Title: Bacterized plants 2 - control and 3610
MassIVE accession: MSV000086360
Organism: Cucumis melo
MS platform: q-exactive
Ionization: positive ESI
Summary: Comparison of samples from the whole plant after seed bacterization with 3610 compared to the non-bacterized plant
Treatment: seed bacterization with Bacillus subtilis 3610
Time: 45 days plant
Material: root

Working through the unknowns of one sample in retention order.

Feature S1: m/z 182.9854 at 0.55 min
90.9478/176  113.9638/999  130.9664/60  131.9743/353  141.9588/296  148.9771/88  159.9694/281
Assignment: Reads as inorganic or metal-containing ion. Confidence 0.80.

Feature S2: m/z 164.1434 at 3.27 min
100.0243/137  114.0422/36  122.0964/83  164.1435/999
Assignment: Losses from the precursor: C3H6 to 122.0964. Likely formula C11H17N ([M+H]+, ion C11H18N+).

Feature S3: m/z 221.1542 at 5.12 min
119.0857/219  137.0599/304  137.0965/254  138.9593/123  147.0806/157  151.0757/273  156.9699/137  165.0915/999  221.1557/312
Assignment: Losses from the precursor: C4H8 to 165.0915. [M+H]+ of C14H20O2; best candidate, uncertain: 2,6-Di-tert-butyl-1,4-benzoquinone, CC(C)(C)C1=CC(=O)C=C(C(C)(C)C)C1=O. Confidence 0.63.
Candidates for C14H20O2 [M+H]+, with the chance of each: 2,6-Di-tert-butyl-1,4-benzoquinone, CC(C)(C)C1=CC(=O)C=C(C(C)(C)C)C1=O (0.63) | CC(C)(C)C1=CC(=O)C(C(C)(C)C)=CC1=O (0.07) | 2,2,5,7,8-Pentamethyl-6-chromanol, Cc1c(C)c2c(c(C)c1O)CCC(C)(C)O2 (0.06) | 2,6-di(butan-2-yl)cyclohexa-2,5-diene-1,4-dione, CCC(C)C1=CC(=O)C=C(C(C)CC)C1=O (0.04) | none of these (0.20)

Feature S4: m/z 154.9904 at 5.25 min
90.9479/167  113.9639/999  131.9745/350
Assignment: Reads as inorganic or metal-containing ion. Confidence 0.80.

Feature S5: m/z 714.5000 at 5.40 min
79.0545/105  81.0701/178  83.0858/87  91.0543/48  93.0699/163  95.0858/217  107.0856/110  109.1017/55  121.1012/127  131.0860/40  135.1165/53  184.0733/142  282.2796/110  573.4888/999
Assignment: Low-mass fragments fit 121.1012 C9H13+, 107.0856 C8H11+, 95.0858 C7H11+, 93.0699 C7H9+, 81.0701 C6H9+.

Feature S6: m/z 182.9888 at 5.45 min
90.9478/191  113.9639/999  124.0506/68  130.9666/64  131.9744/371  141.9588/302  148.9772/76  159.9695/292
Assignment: Reads as inorganic or metal-containing ion. Confidence 0.80.

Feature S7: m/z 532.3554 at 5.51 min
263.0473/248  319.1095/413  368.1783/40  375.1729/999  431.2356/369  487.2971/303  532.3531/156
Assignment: Losses from the precursor: C2H7N to 487.2971. Ranked ion formulas (unconfirmed): C31H51NO4P+ (score 0.87, explains 72%). If right, neutral C31H50NO4P, [M+H]+.

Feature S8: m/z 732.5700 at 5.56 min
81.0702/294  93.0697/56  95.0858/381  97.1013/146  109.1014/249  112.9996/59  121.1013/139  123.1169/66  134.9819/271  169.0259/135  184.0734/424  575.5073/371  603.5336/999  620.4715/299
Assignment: Low-mass fragments fit 121.1013 C9H13+, 109.1014 C8H13+, 97.1013 C7H13+, 95.0858 C7H11+, 81.0702 C6H9+. Ranked ion formulas (unconfirmed): C44H79NO5P+ (score 0.23, explains 88%).

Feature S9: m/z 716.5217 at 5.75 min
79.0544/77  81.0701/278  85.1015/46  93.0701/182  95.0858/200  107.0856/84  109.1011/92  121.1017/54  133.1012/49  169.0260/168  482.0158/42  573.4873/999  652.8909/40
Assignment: Likely formula C39H71O8P ([M+NH4]+, ion C39H75NO8P+). Confidence 0.97.
Candidates for C39H71O8P [M+NH4]+, with the chance of each: CCC=CCC=CCC=CCCCCCCCC(=O)OC(COC(=O)CCCCCCCCCCCCCCC)COP(=O)(O)OCC (0.30) | CCC=CCC=CCC=CCCCCCCCCCC(=O)OC(COC(=O)CCCCCCCCCCCCC)COP(=O)(O)OCC (0.05) | CCC=CCC=CCC=CCCCCCCCC(=O)OCC(COP(=O)(O)OCC)OC(=O)CCCCCCCCCCCCCCC (in silico) (0.04) | none of these (0.61)

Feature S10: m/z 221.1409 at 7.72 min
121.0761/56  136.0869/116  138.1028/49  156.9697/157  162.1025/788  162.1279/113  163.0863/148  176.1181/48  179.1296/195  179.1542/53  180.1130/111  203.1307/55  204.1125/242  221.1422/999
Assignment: Losses from the precursor: C2H2O to 179.1296. Best ion formula, uncertain: C11H17N4O+. Another ion of the same compound would help confirm this. Confidence 0.53.

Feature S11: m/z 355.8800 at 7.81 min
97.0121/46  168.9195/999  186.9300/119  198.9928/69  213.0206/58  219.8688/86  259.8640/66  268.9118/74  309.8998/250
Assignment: Reads as inorganic or metal-containing ion. Confidence 0.80.

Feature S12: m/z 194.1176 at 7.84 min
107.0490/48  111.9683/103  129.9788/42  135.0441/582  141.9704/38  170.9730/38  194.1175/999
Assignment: Losses from the precursor: C3H9N to 135.0441. Composition C11H16NO2+; not identified further. A better scan would help confirm this. Confidence 0.98.
Candidates for C11H16NO2 [M]+, with the chance of each: (4-carboxyphenyl)methyl-trimethylazanium, C[N+](C)(C)Cc1ccc(C(=O)O)cc1 (0.33) | none of these (0.67)
